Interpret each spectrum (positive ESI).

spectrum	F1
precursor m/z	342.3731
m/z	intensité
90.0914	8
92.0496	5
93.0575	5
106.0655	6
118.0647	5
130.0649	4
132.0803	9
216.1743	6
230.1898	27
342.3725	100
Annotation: By mass alone: 118.0647 C8H8N+, 106.0655 C7H8N+, 92.0496 C6H6N+, 90.0914 C4H12NO+. Retention 750 s.

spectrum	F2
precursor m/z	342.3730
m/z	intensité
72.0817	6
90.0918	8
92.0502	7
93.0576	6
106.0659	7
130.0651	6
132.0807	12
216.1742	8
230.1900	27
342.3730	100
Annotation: By mass alone: 106.0659 C7H8N+, 92.0502 C6H6N+, 90.0918 C4H12NO+, 72.0817 C4H10N+. Retention 751 s.

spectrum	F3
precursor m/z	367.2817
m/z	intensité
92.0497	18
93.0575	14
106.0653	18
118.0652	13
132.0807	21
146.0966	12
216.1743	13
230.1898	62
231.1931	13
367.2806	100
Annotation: By mass alone: 118.0652 C8H8N+, 106.0653 C7H8N+, 92.0497 C6H6N+. Retention 763 s.

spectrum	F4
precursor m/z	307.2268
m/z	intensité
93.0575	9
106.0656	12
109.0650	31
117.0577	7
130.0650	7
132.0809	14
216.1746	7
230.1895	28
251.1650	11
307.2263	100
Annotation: Losses from the precursor: C4H8 to 251.1650. By mass alone: 109.0650 C7H9O+, 106.0656 C7H8N+. Retention 765 s.

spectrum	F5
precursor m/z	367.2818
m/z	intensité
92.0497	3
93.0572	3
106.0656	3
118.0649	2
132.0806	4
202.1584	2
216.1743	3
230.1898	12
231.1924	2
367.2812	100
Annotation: By mass alone: 118.0649 C8H8N+, 106.0656 C7H8N+, 92.0497 C6H6N+. Retention 766 s.

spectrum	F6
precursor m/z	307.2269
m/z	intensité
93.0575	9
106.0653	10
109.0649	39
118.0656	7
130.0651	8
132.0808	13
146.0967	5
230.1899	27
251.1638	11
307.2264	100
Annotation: Ion formula C19H31O3+; adduct and structure open. This scan alone may not settle the call. Retention 768 s.

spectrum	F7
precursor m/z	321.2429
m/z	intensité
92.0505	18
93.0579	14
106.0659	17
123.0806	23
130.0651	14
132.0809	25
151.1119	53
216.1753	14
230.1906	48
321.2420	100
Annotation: Ion formula probably C20H33O3+. This scan alone may not settle the call. Retention 790 s.

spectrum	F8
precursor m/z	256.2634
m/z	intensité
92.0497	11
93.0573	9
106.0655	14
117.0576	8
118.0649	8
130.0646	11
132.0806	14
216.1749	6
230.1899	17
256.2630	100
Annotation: Ion formula probably C16H34NO+. Retention 815 s.

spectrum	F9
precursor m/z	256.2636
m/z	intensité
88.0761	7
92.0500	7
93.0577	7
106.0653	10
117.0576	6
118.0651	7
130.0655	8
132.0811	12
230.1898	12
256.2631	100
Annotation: Ion C16H34NO+, likely [M+H]+ of C16H33NO; structure open. Retention 818 s.

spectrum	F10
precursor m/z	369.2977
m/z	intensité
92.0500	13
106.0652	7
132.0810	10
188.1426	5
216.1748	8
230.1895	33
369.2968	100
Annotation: By mass alone: 106.0652 C7H8N+, 92.0500 C6H6N+. Retention 823 s.

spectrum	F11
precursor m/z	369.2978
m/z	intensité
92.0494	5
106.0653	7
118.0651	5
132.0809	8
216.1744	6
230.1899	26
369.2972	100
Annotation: By mass alone: 118.0651 C8H8N+, 106.0653 C7H8N+, 92.0494 C6H6N+. Retention 827 s.

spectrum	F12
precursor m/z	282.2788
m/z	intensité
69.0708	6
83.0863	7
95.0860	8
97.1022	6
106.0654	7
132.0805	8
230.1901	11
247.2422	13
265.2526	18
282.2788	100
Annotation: Tentatively the lipid FA 18:1 amide (C18H35NO, [M+H]+). Estimated probability 0.55. Retention 839 s.
Peak formulas, by exact mass: 69.0708 C5H9+; 83.0863 C6H11+ (C12H25NO lost); 95.0860 C7H11+ (C11H25NO lost); 247.2422 C18H31+ (H2O + NH3 lost); 265.2526 C18H33O+ (NH3 lost); 282.2788 C18H36NO+ (precursor)

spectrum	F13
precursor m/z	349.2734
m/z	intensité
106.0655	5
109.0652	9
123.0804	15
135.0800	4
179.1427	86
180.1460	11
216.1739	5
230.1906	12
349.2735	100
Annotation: [M+H]+ of C22H36O3; a weak lead is 12,15-Epoxy-13,14-dimethyleicosa-10,12,14-trienoic acid, CCCCCc1oc(C=CCCCCCCCCC(=O)O)c(C)c1C or something close to it. Estimated probability 0.51. Retention 869 s.
Possible structures for C22H36O3 [M+H]+ (probability): 12,15-Epoxy-13,14-dimethyleicosa-10,12,14-trienoic acid, CCCCCc1oc(C=CCCCCCCCCC(=O)O)c(C)c1C: 37%; 10-(4-octylfuran-3-yl)dec-8-enoic acid, CCCCCCCCc1cocc1CC=CCCCCCCC(=O)O: 4%; none of these: 59%
Peak formulas, by exact mass: 109.0652 C7H9O+; 123.0804 C8H11O+; 135.0800 C9H11O+; 179.1427 C12H19O+ (C10H18O2 lost); 349.2735 C22H37O3+ (precursor)

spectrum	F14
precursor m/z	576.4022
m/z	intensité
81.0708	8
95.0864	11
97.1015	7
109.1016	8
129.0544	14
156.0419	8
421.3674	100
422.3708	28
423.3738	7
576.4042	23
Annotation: Ion formula probably C30H59NO7P+. Estimated probability 0.61. Retention 869 s.
Peak formulas, by exact mass: 81.0708 C6H9+; 95.0864 C7H11+; 97.1015 C7H13+; 109.1016 C8H13+; 129.0544 C6H9O3+; 156.0419 C3H11NO4P+; 421.3674 C27H49O3+ (C3H10NO4P lost); 576.4042 C30H59NO7P+ (precursor)

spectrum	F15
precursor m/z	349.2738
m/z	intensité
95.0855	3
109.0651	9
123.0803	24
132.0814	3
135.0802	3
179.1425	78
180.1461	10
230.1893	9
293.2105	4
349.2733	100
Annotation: [M+H]+ of C22H36O3; a weak lead is 12,15-Epoxy-13,14-dimethyleicosa-10,12,14-trienoic acid, CCCCCc1oc(C=CCCCCCCCCC(=O)O)c(C)c1C or something close to it. Estimated probability 0.51. Retention 871 s.
Possible structures for C22H36O3 [M+H]+ (probability): 12,15-Epoxy-13,14-dimethyleicosa-10,12,14-trienoic acid, CCCCCc1oc(C=CCCCCCCCCC(=O)O)c(C)c1C: 37%; 10-(4-octylfuran-3-yl)dec-8-enoic acid, CCCCCCCCc1cocc1CC=CCCCCCCC(=O)O: 4%; none of these: 59%
Peak formulas, by exact mass: 95.0855 C7H11+; 109.0651 C7H9O+; 123.0803 C8H11O+; 135.0802 C9H11O+; 179.1425 C12H19O+ (C10H18O2 lost); 293.2105 C18H29O3+ (C4H8 lost); 349.2733 C22H37O3+ (precursor)

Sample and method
Organism: Lamellodysidea (sponge)
Study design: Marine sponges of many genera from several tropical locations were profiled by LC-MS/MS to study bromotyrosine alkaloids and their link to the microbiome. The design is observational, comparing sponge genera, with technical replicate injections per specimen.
Extract: dichloromethane-methanol (1:1)
Material: frozen sponge tissue
Method: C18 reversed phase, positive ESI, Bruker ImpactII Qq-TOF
Setting: Solomon Islands
Title: Mass spec data for marine sponges of disparate phylogeny
